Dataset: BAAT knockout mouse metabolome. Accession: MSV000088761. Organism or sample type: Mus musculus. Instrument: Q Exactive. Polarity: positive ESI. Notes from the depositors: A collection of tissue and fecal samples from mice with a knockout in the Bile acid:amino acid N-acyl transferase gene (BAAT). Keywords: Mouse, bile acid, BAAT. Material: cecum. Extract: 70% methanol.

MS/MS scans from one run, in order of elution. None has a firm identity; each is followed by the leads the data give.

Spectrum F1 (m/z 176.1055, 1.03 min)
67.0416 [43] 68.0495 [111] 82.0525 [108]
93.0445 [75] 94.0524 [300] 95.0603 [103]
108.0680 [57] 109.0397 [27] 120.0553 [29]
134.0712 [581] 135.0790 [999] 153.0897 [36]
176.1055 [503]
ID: Fragments with one fitting formula: 134.0712 C7H8N3+, 68.0495 C4H6N+. Formula: undetermined. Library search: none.

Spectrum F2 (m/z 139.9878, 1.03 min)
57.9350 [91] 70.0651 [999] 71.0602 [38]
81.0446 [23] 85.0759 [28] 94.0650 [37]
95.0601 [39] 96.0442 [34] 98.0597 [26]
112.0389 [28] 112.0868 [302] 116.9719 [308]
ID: Reads as inorganic or metal-containing ion. This scan alone may not settle the call. Estimated probability 0.78.

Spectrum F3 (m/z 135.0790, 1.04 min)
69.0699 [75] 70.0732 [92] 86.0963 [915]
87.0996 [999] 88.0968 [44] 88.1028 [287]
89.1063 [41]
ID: Fragments with one fitting formula: 86.0963 C5H12N+, 69.0699 C5H9+. Often a marker: 86.0963 (leucine or isoleucine immonium); isomers are possible. Formula: undetermined. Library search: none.

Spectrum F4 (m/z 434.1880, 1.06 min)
70.0650 [76][C4H8N+] 72.0807 [220][C4H10N+] 84.0807 [72][C5H10N+]
107.9934 [46][C2H6NS2+] 112.0390 [82][C5H6NO2+] 112.1119 [63][C7H14N+]
127.0864 [218][C6H11N2O+] 159.0582 [59][C6H11N2OS+] 169.0970 [191][C8H13N2O2+]
201.0689 [129] 240.1699 [27][C12H22N3O2+] 323.1564 [54][C12H27N4O2S2+]
416.1769 [34][C17H30N5O3S2+] 434.1880 [999][C17H32N5O4S2+ precursor]
ID: C17H32N5O4S2+; most likely C17H31N5O4S2 as [M+H]+. No structure assigned. Likely class: Carboxylic acids and derivatives. Estimated probability 0.85.

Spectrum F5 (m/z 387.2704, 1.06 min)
55.0545 [41][C4H7+] 60.0558 [115] 70.0650 [346][C4H8N+]
72.0807 [495][C4H10N+] 86.0963 [560][C5H12N+] 112.0867 [48][C5H10N3+]
115.0864 [53][C5H11N2O+] 116.0704 [149][C5H10NO2+] 130.0973 [46][C5H12N3O+]
142.0973 [67][C6H12N3O+] 158.0921 [103][C6H12N3O2+] 175.1187 [332][C6H15N4O2+]
185.1647 [138][C10H21N2O+] 387.2701 [999][C17H35N6O4+ precursor]
ID: Tentatively VIR, CCC(C)C(NC(=O)C(N)C(C)C)C(=O)NC(CCCN=C(N)N)C(=O)O or a related isomer (C17H34N6O4, [M+H]+). Likely class: Polypeptides. Estimated probability 0.52.
Possible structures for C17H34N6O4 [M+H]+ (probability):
- VIR, CCC(C)C(NC(=O)C(N)C(C)C)C(=O)NC(CCCN=C(N)N)C(=O)O: 0.18
- valylleucylarginine, CC(C)CC(NC(=O)C(N)C(C)C)C(=O)NC(CCCN=C(N)N)C(=O)O: 0.10
- other: 0.72

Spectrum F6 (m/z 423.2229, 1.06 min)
70.0650 [97][C4H8N+] 84.0443 [198][C4H6NO+] 84.0807 [999][C5H10N+]
86.0963 [238][C5H12N+] 102.0549 [89][C4H8NO2+] 120.0807 [760][C8H10N+]
129.1021 [283][C6H13N2O+] 130.0862 [407][C6H12NO2+] 136.0756 [286][C8H10NO+]
147.1126 [402][C6H15N2O2+] 186.0911 [124][C12H12NO+] 231.1122 [115][C13H15N2O2+]
294.1805 [92][C15H24N3O3+] 405.2120 [495][C20H29N4O5+]
ID: [M+H]+ of C20H30N4O6; probably glutamylphenylalanyllysine, NCCCCC(NC(=O)C(Cc1ccccc1)NC(=O)C(N)CCC(=O)O)C(=O)O or a near isomer. Likely class: Polypeptides. Estimated probability 0.71.
Possible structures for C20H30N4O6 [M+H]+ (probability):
- glutamylphenylalanyllysine, NCCCCC(NC(=O)C(Cc1ccccc1)NC(=O)C(N)CCC(=O)O)C(=O)O: 0.71
- other: 0.29

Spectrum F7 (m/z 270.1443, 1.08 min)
70.0651 [999][C4H8N+] 116.0705 [76][C5H10NO2+] 127.0864 [611][C6H11N2O+]
155.0813 [497][C7H11N2O2+] 173.0919 [44][C7H13N2O3+] 213.1233 [20]
270.1443 [101][C12H20N3O4+ precursor]
ID: [M+H]+ of C12H19N3O4; probably Gly-Pro-Pro, NCC(=O)N1CCCC1C(=O)N1CCCC1C(=O)O or a near isomer. Likely class: Polypeptides. Estimated probability 0.81.
Possible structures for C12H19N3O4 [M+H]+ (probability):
- Gly-Pro-Pro, NCC(=O)N1CCCC1C(=O)N1CCCC1C(=O)O: 0.81
- other: 0.19

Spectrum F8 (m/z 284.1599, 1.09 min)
70.0651 [999][C4H8N+] 74.0599 [25] 116.0706 [255][C5H10NO2+]
141.1022 [286][C7H13N2O+] 169.0970 [340][C8H13N2O2+] 187.1075 [54][C8H15N2O3+]
213.1232 [81][C10H17N2O3+] 284.1604 [96][C13H22N3O4+ precursor]
ID: [M+H]+ of C13H21N3O4; probably Pro-Ala-Pro, CC(NC(=O)C1CCCN1)C(=O)N1CCCC1C(=O)O or a near isomer. Estimated probability 0.73.
Possible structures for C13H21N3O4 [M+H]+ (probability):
- Pro-Ala-Pro, CC(NC(=O)C1CCCN1)C(=O)N1CCCC1C(=O)O: 0.73
- Ala-Pro-Pro, CC(N)C(=O)N1CCCC1C(=O)N1CCCC1C(=O)O: 0.04
- other: 0.23
